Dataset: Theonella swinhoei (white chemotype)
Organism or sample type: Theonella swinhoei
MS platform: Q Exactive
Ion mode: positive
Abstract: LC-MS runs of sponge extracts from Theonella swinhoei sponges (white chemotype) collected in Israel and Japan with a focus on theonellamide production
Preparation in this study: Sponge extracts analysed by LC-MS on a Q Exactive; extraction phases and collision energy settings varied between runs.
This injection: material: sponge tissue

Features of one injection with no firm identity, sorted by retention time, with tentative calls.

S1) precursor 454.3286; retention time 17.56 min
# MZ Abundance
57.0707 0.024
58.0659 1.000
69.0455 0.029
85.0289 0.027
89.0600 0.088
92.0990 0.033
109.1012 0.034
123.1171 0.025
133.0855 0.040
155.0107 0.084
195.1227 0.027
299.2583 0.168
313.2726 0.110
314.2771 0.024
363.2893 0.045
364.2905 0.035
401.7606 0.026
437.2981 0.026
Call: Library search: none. No confident formula. By mass alone: 89.0600 C4H9O2+, 58.0659 C3H8N+.

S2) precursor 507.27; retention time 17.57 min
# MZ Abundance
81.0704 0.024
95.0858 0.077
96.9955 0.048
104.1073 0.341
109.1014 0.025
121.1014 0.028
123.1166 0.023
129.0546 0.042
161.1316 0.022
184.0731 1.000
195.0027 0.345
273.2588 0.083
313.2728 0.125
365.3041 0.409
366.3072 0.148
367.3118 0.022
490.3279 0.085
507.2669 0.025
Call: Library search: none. No confident formula. By mass alone: 104.1073 C5H14NO+, 95.0858 C7H11+. Commonly read as 104.1073 (choline), though other structures fit.

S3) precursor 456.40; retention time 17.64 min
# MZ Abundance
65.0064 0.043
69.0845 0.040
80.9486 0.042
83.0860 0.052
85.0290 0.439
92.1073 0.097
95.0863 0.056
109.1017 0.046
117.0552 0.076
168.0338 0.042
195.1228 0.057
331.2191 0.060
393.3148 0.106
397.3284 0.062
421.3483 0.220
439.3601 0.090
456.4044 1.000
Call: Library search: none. No confident formula. By mass alone: 117.0552 C5H9O3+, 109.1017 C8H13+, 95.0863 C7H11+, 85.0290 C4H5O2+, 83.0860 C6H11+.

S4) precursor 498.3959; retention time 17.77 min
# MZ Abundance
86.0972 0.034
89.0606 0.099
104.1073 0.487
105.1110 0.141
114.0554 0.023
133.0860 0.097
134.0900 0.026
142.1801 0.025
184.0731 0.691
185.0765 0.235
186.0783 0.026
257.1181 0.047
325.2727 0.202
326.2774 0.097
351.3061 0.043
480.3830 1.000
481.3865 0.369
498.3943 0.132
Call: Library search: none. No confident formula. By mass alone: 133.0860 C6H13O3+, 104.1073 C5H14NO+. Commonly read as 104.1073 (choline), though other structures fit.

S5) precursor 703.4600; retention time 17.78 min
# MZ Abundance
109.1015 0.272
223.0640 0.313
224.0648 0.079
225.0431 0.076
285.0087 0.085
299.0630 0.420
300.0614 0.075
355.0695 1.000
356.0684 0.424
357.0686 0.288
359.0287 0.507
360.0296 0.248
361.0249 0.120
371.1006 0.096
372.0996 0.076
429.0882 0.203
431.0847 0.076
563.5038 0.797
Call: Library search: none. No confident formula. By mass alone: 109.1015 C8H13+.

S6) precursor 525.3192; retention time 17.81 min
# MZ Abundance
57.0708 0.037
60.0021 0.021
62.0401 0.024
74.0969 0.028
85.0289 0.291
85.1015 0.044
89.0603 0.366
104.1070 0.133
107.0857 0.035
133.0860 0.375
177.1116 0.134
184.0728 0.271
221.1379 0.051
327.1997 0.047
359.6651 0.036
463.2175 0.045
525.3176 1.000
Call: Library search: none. No confident formula. By mass alone: 133.0860 C6H13O3+, 107.0857 C8H11+, 104.1070 C5H14NO+, 89.0603 C4H9O2+, 85.1015 C6H13+, 85.0289 C4H5O2+, 74.0969 C4H12N+. Commonly read as 133.0860 (polyethylene glycol unit), 104.1070 (choline), 89.0603 (polyethylene glycol unit), though other structures fit.

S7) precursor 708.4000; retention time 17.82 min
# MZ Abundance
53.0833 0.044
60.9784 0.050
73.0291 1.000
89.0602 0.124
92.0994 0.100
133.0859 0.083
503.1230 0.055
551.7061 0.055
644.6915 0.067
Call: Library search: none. No confident formula. By mass alone: 133.0859 C6H13O3+, 89.0602 C4H9O2+, 73.0291 C3H5O2+.

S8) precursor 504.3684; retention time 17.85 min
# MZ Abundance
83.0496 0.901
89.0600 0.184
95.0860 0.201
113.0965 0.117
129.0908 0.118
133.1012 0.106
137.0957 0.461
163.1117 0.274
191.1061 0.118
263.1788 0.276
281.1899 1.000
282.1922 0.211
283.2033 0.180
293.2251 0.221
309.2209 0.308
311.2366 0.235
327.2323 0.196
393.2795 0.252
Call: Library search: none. No confident formula. By mass alone: 133.1012 C10H13+, 113.0965 C7H13O+, 95.0860 C7H11+, 89.0600 C4H9O2+, 83.0496 C5H7O+. Commonly read as 89.0600 (polyethylene glycol unit), though other structures fit.

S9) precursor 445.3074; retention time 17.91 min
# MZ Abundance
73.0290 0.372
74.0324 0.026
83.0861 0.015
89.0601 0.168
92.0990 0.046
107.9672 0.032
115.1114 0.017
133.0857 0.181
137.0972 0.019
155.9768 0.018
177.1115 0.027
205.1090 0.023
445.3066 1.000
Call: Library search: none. No confident formula. By mass alone: 89.0601 C4H9O2+, 73.0290 C3H5O2+. Commonly read as 89.0601 (polyethylene glycol unit), though other structures fit.

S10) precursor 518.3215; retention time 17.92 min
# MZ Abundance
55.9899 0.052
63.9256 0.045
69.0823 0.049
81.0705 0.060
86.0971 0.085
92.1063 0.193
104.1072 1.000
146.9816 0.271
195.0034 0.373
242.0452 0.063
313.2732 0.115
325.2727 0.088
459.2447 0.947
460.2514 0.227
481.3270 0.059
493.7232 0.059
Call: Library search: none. No confident formula. By mass alone: 104.1072 C5H14NO+, 86.0971 C5H12N+, 81.0705 C6H9+. Commonly read as 104.1072 (choline), though other structures fit.

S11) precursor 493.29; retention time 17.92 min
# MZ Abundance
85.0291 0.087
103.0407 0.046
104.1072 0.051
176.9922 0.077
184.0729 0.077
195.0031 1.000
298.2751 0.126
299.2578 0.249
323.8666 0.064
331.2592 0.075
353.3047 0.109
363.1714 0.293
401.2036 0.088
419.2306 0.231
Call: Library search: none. No confident formula. By mass alone: 104.1072 C5H14NO+, 85.0291 C4H5O2+.

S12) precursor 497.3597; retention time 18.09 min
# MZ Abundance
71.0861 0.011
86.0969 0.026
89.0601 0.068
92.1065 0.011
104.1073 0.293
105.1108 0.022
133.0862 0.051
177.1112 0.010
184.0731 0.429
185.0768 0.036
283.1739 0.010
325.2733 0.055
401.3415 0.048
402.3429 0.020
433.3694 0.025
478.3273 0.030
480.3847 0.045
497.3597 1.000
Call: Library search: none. No confident formula. By mass alone: 133.0862 C6H13O3+, 104.1073 C5H14NO+, 89.0601 C4H9O2+, 86.0969 C5H12N+. Commonly read as 104.1073 (choline), 89.0601 (polyethylene glycol unit), though other structures fit.

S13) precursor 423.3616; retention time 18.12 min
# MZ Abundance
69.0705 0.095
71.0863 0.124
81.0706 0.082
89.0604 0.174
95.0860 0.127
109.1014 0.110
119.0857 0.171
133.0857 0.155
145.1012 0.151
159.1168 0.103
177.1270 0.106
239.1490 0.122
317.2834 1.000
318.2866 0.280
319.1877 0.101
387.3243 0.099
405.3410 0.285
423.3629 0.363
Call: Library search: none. No confident formula. By mass alone: 159.1168 C12H15+, 145.1012 C11H13+, 119.0857 C9H11+, 109.1014 C8H13+, 95.0860 C7H11+, 89.0604 C4H9O2+, 81.0706 C6H9+, 71.0863 C5H11+, 69.0705 C5H9+. Commonly read as 89.0604 (polyethylene glycol unit), though other structures fit.

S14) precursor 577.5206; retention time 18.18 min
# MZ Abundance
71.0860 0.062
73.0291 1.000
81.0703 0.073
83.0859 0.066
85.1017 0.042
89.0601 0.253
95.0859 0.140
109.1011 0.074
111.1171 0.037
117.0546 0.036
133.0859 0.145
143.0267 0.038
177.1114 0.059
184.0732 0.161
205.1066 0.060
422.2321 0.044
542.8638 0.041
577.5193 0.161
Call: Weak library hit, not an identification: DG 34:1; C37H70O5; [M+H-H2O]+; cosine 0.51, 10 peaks. No confident formula. By mass alone: 109.1011 C8H13+, 95.0859 C7H11+, 89.0601 C4H9O2+, 83.0859 C6H11+, 81.0703 C6H9+, 73.0291 C3H5O2+, 71.0860 C5H11+. Commonly read as 89.0601 (polyethylene glycol unit), though other structures fit.

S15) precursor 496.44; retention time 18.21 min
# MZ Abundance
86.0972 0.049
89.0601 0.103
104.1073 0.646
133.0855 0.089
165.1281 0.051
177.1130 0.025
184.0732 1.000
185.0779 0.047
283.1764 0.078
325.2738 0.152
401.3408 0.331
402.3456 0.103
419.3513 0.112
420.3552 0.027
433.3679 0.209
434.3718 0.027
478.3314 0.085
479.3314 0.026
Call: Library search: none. No confident formula. By mass alone: 165.1281 C11H17O+, 104.1073 C5H14NO+, 89.0601 C4H9O2+. Commonly read as 104.1073 (choline), though other structures fit.

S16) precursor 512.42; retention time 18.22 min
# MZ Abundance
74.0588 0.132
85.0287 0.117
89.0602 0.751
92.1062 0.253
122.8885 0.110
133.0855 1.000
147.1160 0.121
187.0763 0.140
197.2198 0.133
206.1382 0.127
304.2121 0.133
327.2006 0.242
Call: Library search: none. No confident formula. By mass alone: 89.0602 C4H9O2+, 85.0287 C4H5O2+. Commonly read as 89.0602 (polyethylene glycol unit), though other structures fit.

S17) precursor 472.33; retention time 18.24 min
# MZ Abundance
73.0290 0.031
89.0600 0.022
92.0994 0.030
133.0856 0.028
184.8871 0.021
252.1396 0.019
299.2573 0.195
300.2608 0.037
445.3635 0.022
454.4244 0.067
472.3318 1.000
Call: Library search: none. No confident formula. By mass alone: 89.0600 C4H9O2+, 73.0290 C3H5O2+.

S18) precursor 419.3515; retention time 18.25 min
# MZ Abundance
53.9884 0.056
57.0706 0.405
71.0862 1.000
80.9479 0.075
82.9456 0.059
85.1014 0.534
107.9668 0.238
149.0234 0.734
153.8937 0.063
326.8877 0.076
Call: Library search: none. No confident formula. By mass alone: 85.1014 C6H13+, 71.0862 C5H11+, 57.0706 C4H9+.

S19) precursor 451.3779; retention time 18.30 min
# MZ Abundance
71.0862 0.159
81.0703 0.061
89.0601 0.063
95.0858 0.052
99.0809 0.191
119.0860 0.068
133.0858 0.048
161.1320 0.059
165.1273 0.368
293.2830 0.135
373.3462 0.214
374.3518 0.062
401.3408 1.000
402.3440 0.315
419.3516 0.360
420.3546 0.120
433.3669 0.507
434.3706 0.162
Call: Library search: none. No confident formula. By mass alone: 119.0860 C9H11+, 99.0809 C6H11O+, 95.0858 C7H11+, 89.0601 C4H9O2+, 81.0703 C6H9+, 71.0862 C5H11+.

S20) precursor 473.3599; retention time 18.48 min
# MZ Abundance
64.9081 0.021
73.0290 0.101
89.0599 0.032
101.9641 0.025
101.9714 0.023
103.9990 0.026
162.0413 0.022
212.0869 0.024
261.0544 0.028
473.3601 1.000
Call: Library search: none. No confident formula. By mass alone: 162.0413 C6H4N5O+, 89.0599 C4H9O2+, 73.0290 C3H5O2+. Commonly read as 89.0599 (polyethylene glycol unit), though other structures fit.

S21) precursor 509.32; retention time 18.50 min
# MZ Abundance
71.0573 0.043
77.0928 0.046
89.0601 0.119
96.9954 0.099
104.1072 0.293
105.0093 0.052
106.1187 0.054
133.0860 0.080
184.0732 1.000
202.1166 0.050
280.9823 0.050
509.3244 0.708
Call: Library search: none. No confident formula. By mass alone: 133.0860 C6H13O3+, 104.1072 C5H14NO+, 89.0601 C4H9O2+. Commonly read as 104.1072 (choline), though other structures fit.

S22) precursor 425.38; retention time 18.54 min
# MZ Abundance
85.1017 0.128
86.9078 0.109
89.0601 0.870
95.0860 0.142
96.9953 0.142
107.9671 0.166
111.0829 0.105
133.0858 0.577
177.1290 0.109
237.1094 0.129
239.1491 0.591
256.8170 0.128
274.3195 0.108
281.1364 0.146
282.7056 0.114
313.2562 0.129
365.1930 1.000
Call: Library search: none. No confident formula. By mass alone: 95.0860 C7H11+, 89.0601 C4H9O2+, 85.1017 C6H13+. Commonly read as 89.0601 (polyethylene glycol unit), though other structures fit.

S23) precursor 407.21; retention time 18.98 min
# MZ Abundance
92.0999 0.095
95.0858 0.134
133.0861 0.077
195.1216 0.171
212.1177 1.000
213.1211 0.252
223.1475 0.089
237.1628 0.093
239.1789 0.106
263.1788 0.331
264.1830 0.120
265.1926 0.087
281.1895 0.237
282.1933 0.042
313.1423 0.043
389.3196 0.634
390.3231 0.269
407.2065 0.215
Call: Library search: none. No confident formula. By mass alone: 133.0861 C6H13O3+, 95.0858 C7H11+.

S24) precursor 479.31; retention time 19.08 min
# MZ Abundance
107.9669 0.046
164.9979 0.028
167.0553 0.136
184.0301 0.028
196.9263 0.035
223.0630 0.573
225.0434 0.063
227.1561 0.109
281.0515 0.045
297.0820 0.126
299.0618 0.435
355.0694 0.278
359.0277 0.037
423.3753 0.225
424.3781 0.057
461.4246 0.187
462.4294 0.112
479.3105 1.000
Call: Likely siloxane background ion.

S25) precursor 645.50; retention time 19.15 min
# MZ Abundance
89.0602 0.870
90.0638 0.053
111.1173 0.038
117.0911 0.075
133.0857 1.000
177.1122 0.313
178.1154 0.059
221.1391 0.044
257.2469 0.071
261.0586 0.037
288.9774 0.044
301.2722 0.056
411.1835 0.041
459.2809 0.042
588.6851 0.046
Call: Tentative composition C32H70NO11+. What was isolated is the M+1 isotope of that ion.
